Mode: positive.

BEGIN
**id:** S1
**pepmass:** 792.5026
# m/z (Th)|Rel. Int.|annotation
55.0552|33|C4H7+
67.0551|77|C5H7+
69.0708|31|C5H9+
79.0549|52|C6H7+
81.0707|100|C6H9+
83.0862|26|C6H11+
91.0549|30|C7H7+
93.0706|61|C7H9+
95.0861|45|C7H11+
109.1018|28|C8H13+
184.0735|75|C5H15NO4P+
335.2587|69|C21H35O3+
585.4533|50|C37H61O5+
603.4634|76|C37H63O6+
END
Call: Tentative composition C40H75NO12P+. Energy setting: 27.5.

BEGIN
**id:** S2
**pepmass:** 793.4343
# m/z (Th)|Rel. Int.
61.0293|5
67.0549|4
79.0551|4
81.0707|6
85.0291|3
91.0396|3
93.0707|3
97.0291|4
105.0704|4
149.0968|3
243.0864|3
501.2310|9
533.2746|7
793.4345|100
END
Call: By mass alone: 149.0968 C10H13O+, 105.0704 C8H9+, 91.0396 C3H7O3+. Energy setting: 27.5.

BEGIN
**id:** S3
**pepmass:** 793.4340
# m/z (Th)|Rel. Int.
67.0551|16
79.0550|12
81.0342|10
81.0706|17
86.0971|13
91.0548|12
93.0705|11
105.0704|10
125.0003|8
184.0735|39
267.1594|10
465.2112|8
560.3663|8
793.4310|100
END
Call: By mass alone: 105.0704 C8H9+, 93.0705 C7H9+, 91.0548 C7H7+. Often a marker: 91.0548 (benzyl or tropylium); isomers are possible. Energy setting: 27.5.

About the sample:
Study organism: Persicaria chinensis
Instrument: Q Exactive
Title: Reference metabolome of Persicaria chinensis, several tissues, redundant spectra removed
